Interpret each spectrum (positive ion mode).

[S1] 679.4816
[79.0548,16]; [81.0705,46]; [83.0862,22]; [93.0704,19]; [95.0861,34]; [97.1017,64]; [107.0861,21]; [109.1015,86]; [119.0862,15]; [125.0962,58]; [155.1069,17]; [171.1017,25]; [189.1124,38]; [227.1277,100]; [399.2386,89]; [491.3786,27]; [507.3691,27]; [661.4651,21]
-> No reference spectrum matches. Formula: undetermined. Fragments with one fitting formula: 171.1017 C9H15O3+, 155.1069 C9H15O2+, 125.0962 C8H13O+, 119.0862 C9H11+, 109.1015 C8H13+, 107.0861 C8H11+, 97.1017 C7H13+, 95.0861 C7H11+, 93.0704 C7H9+, 81.0705 C6H9+, 79.0548 C6H7+. RT 464 s.

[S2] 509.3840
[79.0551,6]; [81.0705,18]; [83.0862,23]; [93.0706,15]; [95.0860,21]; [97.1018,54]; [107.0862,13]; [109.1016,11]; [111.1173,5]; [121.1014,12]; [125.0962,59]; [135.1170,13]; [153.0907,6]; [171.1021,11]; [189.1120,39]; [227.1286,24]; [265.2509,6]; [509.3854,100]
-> Tentative composition C30H53O6+. Confidence 0.59. RT 480 s.
Peak assignments: 79.0551 = C6H7+ | 81.0705 = C6H9+ | 83.0862 = C6H11+ | 93.0706 = C7H9+ | 95.0860 = C7H11+ | 97.1018 = C7H13+ | 107.0862 = C8H11+ | 109.1016 = C8H13+ | 111.1173 = C8H15+ | 121.1014 = C9H13+ | 125.0962 = C8H13O+ | 135.1170 = C10H15+ | 153.0907 = C9H13O2+ | 171.1021 = C9H15O3+ | 189.1120 = C9H17O4+ | 227.1286 = C12H19O4+ | 509.3854 = precursor

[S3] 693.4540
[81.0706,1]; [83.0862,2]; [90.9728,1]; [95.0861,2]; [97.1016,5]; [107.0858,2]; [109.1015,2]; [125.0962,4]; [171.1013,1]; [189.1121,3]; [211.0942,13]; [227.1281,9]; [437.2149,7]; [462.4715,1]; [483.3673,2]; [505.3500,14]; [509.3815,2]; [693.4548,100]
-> Tentative composition C37H66NaO10+. RT 494 s.
Peak assignments: 81.0706 = C6H9+ | 83.0862 = C6H11+ | 95.0861 = C7H11+ | 97.1016 = C7H13+ | 107.0858 = C8H11+ | 109.1015 = C8H13+ | 125.0962 = C8H13O+ | 171.1013 = C9H15O3+ | 189.1121 = C9H17O4+ | 211.0942 = C9H16NaO4+ | 227.1281 = C12H19O4+ | 437.2149 = C21H34NaO8+ | 483.3673 = C26H52NaO6+ | 505.3500 = C28H50NaO6+ (C9H16O4 lost) | 509.3815 = C28H54NaO6+ (C9H12O4 lost) | 693.4548 = precursor

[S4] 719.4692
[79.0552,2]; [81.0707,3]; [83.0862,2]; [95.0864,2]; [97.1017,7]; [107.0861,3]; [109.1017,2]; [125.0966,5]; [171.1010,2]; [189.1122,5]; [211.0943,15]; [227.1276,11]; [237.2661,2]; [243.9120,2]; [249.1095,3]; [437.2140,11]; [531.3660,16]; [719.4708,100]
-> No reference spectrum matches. Formula: undetermined. Fragments with one fitting formula: 125.0966 C8H13O+, 109.1017 C8H13+, 107.0861 C8H11+, 97.1017 C7H13+, 83.0862 C6H11+. RT 497 s.

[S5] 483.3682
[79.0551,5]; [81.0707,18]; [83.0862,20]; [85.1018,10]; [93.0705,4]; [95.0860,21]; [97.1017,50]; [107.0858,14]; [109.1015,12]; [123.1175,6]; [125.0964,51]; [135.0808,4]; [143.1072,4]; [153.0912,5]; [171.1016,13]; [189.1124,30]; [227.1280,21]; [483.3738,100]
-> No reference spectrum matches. Formula candidates: C28H51O6+ (77% of fragment height). The first would be C28H50O6 as [M+H]+. Assuming C28H51O6+: main product ions: 227.1280 C12H19O4+, 189.1124 C9H17O4+, 171.1016 C9H15O3+, 153.0912 C9H13O2+, 143.1072 C8H15O2+, 135.0808 C9H11O+, 125.0964 C8H13O+, 123.1175 C9H15+, 109.1015 C8H13+, 107.0858 C8H11+, 97.1017 C7H13+, 95.0860 C7H11+, 93.0705 C7H9+, 85.1018 C6H13+, 83.0862 C6H11+, 81.0707 C6H9+, 79.0551 C6H7+. RT 472 s.

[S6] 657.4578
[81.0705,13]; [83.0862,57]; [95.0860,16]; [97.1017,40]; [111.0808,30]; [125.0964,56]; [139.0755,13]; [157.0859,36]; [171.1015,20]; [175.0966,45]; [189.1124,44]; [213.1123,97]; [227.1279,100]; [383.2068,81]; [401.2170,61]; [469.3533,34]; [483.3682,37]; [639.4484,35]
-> Tentative composition C36H65O10+. RT 488 s.
Peak assignments: 81.0705 = C6H9+ | 83.0862 = C6H11+ | 95.0860 = C7H11+ | 97.1017 = C7H13+ | 111.0808 = C7H11O+ | 125.0964 = C8H13O+ | 139.0755 = C8H11O2+ | 157.0859 = C8H13O3+ | 171.1015 = C9H15O3+ | 175.0966 = C8H15O4+ | 189.1124 = C9H17O4+ | 213.1123 = C11H17O4+ | 227.1279 = C12H19O4+ | 383.2068 = C20H31O7+ | 401.2170 = C20H33O8+ | 469.3533 = C27H49O6+ (C9H16O4 lost) | 483.3682 = C28H51O6+ (C8H14O4 lost) | 639.4484 = C36H63O9+ (H2O lost)

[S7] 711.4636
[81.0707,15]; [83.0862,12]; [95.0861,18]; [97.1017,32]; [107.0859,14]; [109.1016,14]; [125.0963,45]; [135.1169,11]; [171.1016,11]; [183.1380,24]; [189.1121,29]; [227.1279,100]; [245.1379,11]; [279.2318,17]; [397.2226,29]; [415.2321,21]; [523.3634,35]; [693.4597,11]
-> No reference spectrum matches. Formula candidates: C37H68NaO11+ (85% of fragment height). Fragments with one fitting formula: 171.1016 C9H15O3+, 135.1169 C10H15+, 125.0963 C8H13O+, 109.1016 C8H13+, 107.0859 C8H11+, 97.1017 C7H13+, 95.0861 C7H11+, 83.0862 C6H11+. RT 447 s.

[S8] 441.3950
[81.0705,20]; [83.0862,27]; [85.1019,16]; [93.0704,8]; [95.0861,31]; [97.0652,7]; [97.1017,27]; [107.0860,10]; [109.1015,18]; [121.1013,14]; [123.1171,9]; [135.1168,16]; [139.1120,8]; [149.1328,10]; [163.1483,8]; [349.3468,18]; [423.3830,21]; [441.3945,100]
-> A weak lead: MG 24:1, C27H52O4, [M+H]+. Confidence 0.59. RT 468 s.
Peak assignments: 81.0705 = C6H9+ | 83.0862 = C6H11+ | 85.1019 = C6H13+ | 93.0704 = C7H9+ | 95.0861 = C7H11+ | 97.0652 = C6H9O+ | 97.1017 = C7H13+ | 107.0860 = C8H11+ | 109.1015 = C8H13+ | 121.1013 = C9H13+ | 123.1171 = C9H15+ | 135.1168 = C10H15+ | 139.1120 = C9H15O+ | 149.1328 = C11H17+ | 163.1483 = C12H19+ | 349.3468 = C24H45O+ (C3H8O3 lost) | 423.3830 = C27H51O3+ (H2O lost) | 441.3945 = precursor

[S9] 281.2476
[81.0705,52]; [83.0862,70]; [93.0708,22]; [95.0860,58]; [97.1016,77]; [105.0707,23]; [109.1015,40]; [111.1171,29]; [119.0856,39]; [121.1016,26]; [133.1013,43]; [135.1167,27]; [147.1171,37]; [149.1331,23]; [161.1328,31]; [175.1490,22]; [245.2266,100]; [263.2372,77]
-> C18H33O2+; most likely C18H32O2 as [M+H]+. No structure assigned. Class: Fatty Acyls. Confidence 0.82. RT 449 s.
Peak assignments: 81.0705 = C6H9+ | 83.0862 = C6H11+ (C12H22O2 lost) | 93.0708 = C7H9+ (C11H24O2 lost) | 95.0860 = C7H11+ (C11H22O2 lost) | 97.1016 = C7H13+ (C11H20O2 lost) | 105.0707 = C8H9+ (C10H24O2 lost) | 109.1015 = C8H13+ (C10H20O2 lost) | 111.1171 = C8H15+ (C10H18O2 lost) | 119.0856 = C9H11+ (C9H22O2 lost) | 121.1016 = C9H13+ (C9H20O2 lost) | 133.1013 = C10H13+ (C8H20O2 lost) | 135.1167 = C10H15+ (C8H18O2 lost) | 147.1171 = C11H15+ (C7H18O2 lost) | 149.1331 = C11H17+ (C7H16O2 lost) | 245.2266 = C18H29+ (2 H2O lost) | 263.2372 = C18H31O+ (H2O lost)

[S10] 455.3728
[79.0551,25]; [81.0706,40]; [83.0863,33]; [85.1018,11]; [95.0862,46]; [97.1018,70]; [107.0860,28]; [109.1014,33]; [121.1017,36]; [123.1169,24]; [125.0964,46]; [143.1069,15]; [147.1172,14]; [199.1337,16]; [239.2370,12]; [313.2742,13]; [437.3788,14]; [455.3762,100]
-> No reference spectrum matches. Formula: undetermined. Fragments with one fitting formula: 147.1172 C11H15+, 143.1069 C8H15O2+, 125.0964 C8H13O+, 123.1169 C9H15+, 121.1017 C9H13+, 109.1014 C8H13+, 107.0860 C8H11+, 97.1018 C7H13+. RT 475 s.

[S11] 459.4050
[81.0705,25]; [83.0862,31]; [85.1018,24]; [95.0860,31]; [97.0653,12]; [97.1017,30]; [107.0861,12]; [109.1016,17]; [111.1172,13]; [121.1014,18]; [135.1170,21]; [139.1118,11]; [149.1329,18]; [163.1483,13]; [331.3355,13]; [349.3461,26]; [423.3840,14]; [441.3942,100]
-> A weak lead: MG 24:0;O, C27H54O5, [M+H]+. Confidence 0.65. RT 468 s.
Peak assignments: 81.0705 = C6H9+ | 83.0862 = C6H11+ | 85.1018 = C6H13+ | 95.0860 = C7H11+ | 97.0653 = C6H9O+ | 97.1017 = C7H13+ | 107.0861 = C8H11+ | 109.1016 = C8H13+ | 111.1172 = C8H15+ | 121.1014 = C9H13+ | 135.1170 = C10H15+ | 139.1118 = C9H15O+ | 149.1329 = C11H17+ | 163.1483 = C12H19+ | 423.3840 = C27H51O3+ (2 H2O lost) | 441.3942 = C27H53O4+ (H2O lost)

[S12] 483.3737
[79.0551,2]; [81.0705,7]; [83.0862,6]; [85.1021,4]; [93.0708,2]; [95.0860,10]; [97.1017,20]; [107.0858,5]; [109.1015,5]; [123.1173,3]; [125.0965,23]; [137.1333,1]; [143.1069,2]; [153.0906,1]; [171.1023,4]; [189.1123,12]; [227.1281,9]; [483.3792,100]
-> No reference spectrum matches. Formula: undetermined. Fragments with one fitting formula: 171.1023 C9H15O3+, 143.1069 C8H15O2+, 125.0965 C8H13O+, 123.1173 C9H15+, 109.1015 C8H13+, 107.0858 C8H11+, 97.1017 C7H13+, 95.0860 C7H11+, 81.0705 C6H9+. RT 471 s.

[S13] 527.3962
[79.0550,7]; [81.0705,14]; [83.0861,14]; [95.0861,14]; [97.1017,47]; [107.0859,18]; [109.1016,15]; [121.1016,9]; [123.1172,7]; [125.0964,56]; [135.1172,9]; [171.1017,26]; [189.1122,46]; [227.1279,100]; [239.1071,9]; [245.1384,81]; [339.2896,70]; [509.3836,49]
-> Tentative composition C30H55O7+. RT 476 s.
Peak assignments: 79.0550 = C6H7+ | 81.0705 = C6H9+ | 83.0861 = C6H11+ | 95.0861 = C7H11+ | 97.1017 = C7H13+ | 107.0859 = C8H11+ | 109.1016 = C8H13+ | 121.1016 = C9H13+ | 123.1172 = C9H15+ | 125.0964 = C8H13O+ | 135.1172 = C10H15+ | 171.1017 = C9H15O3+ | 189.1122 = C9H17O4+ | 227.1279 = C12H19O4+ | 239.1071 = C16H15O2+ | 245.1384 = C12H21O5+ | 339.2896 = C21H39O3+ (C9H16O4 lost) | 509.3836 = C30H53O6+ (H2O lost)

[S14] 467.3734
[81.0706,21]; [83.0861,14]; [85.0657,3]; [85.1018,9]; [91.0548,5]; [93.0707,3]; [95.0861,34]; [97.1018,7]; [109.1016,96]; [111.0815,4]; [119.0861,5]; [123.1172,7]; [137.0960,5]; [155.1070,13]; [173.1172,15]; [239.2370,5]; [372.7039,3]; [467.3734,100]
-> Tentative composition C28H51O5+. RT 496 s.
Peak assignments: 81.0706 = C6H9+ | 83.0861 = C6H11+ | 85.1018 = C6H13+ | 91.0548 = C7H7+ | 95.0861 = C7H11+ | 97.1018 = C7H13+ | 109.1016 = C8H13+ | 111.0815 = C7H11O+ | 119.0861 = C9H11+ | 123.1172 = C9H15+ | 137.0960 = C9H13O+ | 155.1070 = C9H15O2+ | 173.1172 = C9H17O3+ | 239.2370 = C16H31O+ | 467.3734 = precursor

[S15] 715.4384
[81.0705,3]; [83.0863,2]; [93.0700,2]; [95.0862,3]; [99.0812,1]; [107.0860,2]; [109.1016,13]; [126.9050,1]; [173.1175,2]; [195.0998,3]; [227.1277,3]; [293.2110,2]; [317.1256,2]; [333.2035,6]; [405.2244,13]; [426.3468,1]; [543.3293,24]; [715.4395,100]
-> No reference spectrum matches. Formula candidates: C36H63N2O12+ (79% of fragment height). Fragments with one fitting formula: 173.1175 C9H17O3+, 109.1016 C8H13+, 107.0860 C8H11+, 95.0862 C7H11+, 93.0700 C7H9+, 81.0705 C6H9+. RT 466 s.

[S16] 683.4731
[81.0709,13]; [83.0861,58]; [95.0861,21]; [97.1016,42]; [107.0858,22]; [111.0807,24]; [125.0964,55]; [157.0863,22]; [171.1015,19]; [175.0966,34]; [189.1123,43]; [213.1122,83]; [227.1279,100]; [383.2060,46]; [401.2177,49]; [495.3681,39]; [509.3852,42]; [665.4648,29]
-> Tentative composition C38H67O10+. RT 491 s.
Peak assignments: 81.0709 = C6H9+ | 83.0861 = C6H11+ | 95.0861 = C7H11+ | 97.1016 = C7H13+ | 107.0858 = C8H11+ | 111.0807 = C7H11O+ | 125.0964 = C8H13O+ | 157.0863 = C8H13O3+ | 171.1015 = C9H15O3+ | 175.0966 = C8H15O4+ | 189.1123 = C9H17O4+ | 213.1122 = C11H17O4+ | 227.1279 = C12H19O4+ | 401.2177 = C20H33O8+ | 495.3681 = C29H51O6+ (C9H16O4 lost) | 509.3852 = C30H53O6+ (C8H14O4 lost) | 665.4648 = C38H65O9+ (H2O lost)

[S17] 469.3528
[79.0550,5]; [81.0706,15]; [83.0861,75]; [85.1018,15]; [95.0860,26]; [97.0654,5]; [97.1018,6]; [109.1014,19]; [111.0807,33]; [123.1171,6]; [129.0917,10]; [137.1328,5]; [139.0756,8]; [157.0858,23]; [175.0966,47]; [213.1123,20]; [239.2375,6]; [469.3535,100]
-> Tentative composition C27H49O6+. Confidence 0.88. RT 465 s.
Peak assignments: 79.0550 = C6H7+ | 81.0706 = C6H9+ | 83.0861 = C6H11+ | 85.1018 = C6H13+ | 95.0860 = C7H11+ | 97.0654 = C6H9O+ | 97.1018 = C7H13+ | 109.1014 = C8H13+ | 111.0807 = C7H11O+ | 123.1171 = C9H15+ | 129.0917 = C7H13O2+ | 137.1328 = C10H17+ | 139.0756 = C8H11O2+ | 157.0858 = C8H13O3+ | 175.0966 = C8H15O4+ | 213.1123 = C11H17O4+ | 239.2375 = C16H31O+ | 469.3535 = precursor

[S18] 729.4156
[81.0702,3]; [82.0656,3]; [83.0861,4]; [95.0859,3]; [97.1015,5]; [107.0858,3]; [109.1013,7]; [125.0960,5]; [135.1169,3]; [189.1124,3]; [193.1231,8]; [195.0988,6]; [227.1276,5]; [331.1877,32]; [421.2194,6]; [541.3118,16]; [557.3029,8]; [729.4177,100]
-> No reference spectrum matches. Formula: undetermined. Fragments with one fitting formula: 135.1169 C10H15+, 125.0960 C8H13O+, 109.1013 C8H13+, 107.0858 C8H11+, 97.1015 C7H13+, 95.0859 C7H11+, 83.0861 C6H11+, 82.0656 C5H8N+, 81.0702 C6H9+. RT 448 s.

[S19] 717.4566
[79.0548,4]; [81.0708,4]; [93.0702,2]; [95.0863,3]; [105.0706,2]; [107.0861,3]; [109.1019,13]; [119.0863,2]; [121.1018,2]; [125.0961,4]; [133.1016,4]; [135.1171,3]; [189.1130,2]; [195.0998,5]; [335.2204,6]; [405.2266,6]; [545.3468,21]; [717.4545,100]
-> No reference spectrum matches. Formula: undetermined. Fragments with one fitting formula: 135.1171 C10H15+, 133.1016 C10H13+, 125.0961 C8H13O+, 121.1018 C9H13+, 107.0861 C8H11+, 93.0702 C7H9+, 79.0548 C6H7+. RT 455 s.

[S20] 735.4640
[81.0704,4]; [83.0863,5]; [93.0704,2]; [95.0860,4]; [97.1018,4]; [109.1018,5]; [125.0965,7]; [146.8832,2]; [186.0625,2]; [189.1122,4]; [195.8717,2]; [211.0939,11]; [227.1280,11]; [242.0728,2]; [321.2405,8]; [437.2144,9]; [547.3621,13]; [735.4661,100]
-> Tentative composition C39H68NaO11+. RT 463 s.
Peak assignments: 81.0704 = C6H9+ | 83.0863 = C6H11+ | 93.0704 = C7H9+ | 95.0860 = C7H11+ | 97.1018 = C7H13+ | 109.1018 = C8H13+ | 125.0965 = C8H13O+ | 189.1122 = C9H17O4+ | 211.0939 = C9H16NaO4+ | 227.1280 = C12H19O4+ | 242.0728 = C18H10O+• | 321.2405 = C18H34NaO3+ | 437.2144 = C21H34NaO8+ | 547.3621 = C30H52NaO7+ (C9H16O4 lost) | 735.4661 = precursor

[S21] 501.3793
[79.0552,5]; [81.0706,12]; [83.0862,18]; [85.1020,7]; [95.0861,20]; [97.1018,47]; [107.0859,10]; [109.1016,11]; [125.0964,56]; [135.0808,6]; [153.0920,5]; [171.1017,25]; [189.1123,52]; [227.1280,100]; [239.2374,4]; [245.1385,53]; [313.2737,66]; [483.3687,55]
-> Tentative composition C28H53O7+. RT 472 s.
Peak assignments: 79.0552 = C6H7+ | 81.0706 = C6H9+ | 83.0862 = C6H11+ | 85.1020 = C6H13+ | 95.0861 = C7H11+ | 97.1018 = C7H13+ | 107.0859 = C8H11+ | 109.1016 = C8H13+ | 125.0964 = C8H13O+ | 135.0808 = C9H11O+ | 153.0920 = C9H13O2+ | 171.1017 = C9H15O3+ | 189.1123 = C9H17O4+ | 227.1280 = C12H19O4+ | 245.1385 = C12H21O5+ | 313.2737 = C19H37O3+ (C9H16O4 lost) | 483.3687 = C28H51O6+ (H2O lost)

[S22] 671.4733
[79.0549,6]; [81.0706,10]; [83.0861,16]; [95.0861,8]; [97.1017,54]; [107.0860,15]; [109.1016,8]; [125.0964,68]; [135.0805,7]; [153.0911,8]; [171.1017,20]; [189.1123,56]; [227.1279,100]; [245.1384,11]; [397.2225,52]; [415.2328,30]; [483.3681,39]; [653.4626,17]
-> Tentative composition C37H67O10+. RT 495 s.
Peak assignments: 79.0549 = C6H7+ | 81.0706 = C6H9+ | 83.0861 = C6H11+ | 95.0861 = C7H11+ | 97.1017 = C7H13+ | 107.0860 = C8H11+ | 109.1016 = C8H13+ | 125.0964 = C8H13O+ | 135.0805 = C9H11O+ | 153.0911 = C9H13O2+ | 171.1017 = C9H15O3+ | 189.1123 = C9H17O4+ | 227.1279 = C12H19O4+ | 245.1384 = C12H21O5+ | 397.2225 = C21H33O7+ | 415.2328 = C21H35O8+ | 483.3681 = C28H51O6+ (C9H16O4 lost) | 653.4626 = C37H65O9+ (H2O lost)

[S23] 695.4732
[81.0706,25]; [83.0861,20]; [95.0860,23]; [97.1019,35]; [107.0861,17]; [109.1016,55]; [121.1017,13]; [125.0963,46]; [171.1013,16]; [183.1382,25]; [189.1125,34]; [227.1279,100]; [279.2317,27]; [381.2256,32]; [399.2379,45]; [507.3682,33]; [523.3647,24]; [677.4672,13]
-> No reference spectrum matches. Formula candidates: C39H67O10+ (79% of fragment height). The first would be C39H66O10 as [M+H]+. Assuming C39H67O10+: main product ions: 523.3647 C30H51O7+, 507.3682 C30H51O6+, 399.2379 C21H35O7+, 279.2317 C18H31O2+, 227.1279 C12H19O4+, 189.1125 C9H17O4+, 183.1382 C11H19O2+, 171.1013 C9H15O3+, 125.0963 C8H13O+, 121.1017 C9H13+, 109.1016 C8H13+, 107.0861 C8H11+, 97.1019 C7H13+, 95.0860 C7H11+, 83.0861 C6H11+, 81.0706 C6H9+. RT 471 s.

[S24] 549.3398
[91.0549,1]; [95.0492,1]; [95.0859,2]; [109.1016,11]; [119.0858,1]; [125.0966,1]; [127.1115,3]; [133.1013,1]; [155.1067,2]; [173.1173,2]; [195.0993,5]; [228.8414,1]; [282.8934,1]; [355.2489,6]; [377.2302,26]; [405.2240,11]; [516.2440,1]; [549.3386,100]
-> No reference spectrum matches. Formula: undetermined. Fragments with one fitting formula: 173.1173 C9H17O3+, 155.1067 C9H15O2+, 133.1013 C10H13+, 119.0858 C9H11+, 109.1016 C8H13+, 95.0859 C7H11+, 91.0549 C7H7+. RT 451 s.

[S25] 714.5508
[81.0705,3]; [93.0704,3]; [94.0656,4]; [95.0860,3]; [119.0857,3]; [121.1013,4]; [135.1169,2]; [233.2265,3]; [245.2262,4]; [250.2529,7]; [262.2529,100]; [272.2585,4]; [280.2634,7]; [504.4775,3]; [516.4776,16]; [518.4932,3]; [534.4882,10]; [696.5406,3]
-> A weak lead: HexCer 34:2;O3, C40H75NO9, [M+H]+. Confidence 0.63. RT 502 s.
Peak assignments: 245.2262 = C18H29+ | 250.2529 = C17H32N+ | 262.2529 = C18H32N+ | 280.2634 = C18H34NO+ | 516.4776 = C34H62NO2+ (C6H14O7 lost) | 534.4882 = C34H64NO3+ (C6H12O6 lost)

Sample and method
Sample origin: Mus musculus
Instrument: Q Exactive
Sample metadata: extract: methanol-water (4:1); method: C18 reverse phase, ESI positive, Q Exactive, microflow; material: feces
Dataset: 09182020 Mouse diet study microflow
Tags: feeding study, iron overload, iron deficiency, metals, iron
MassIVE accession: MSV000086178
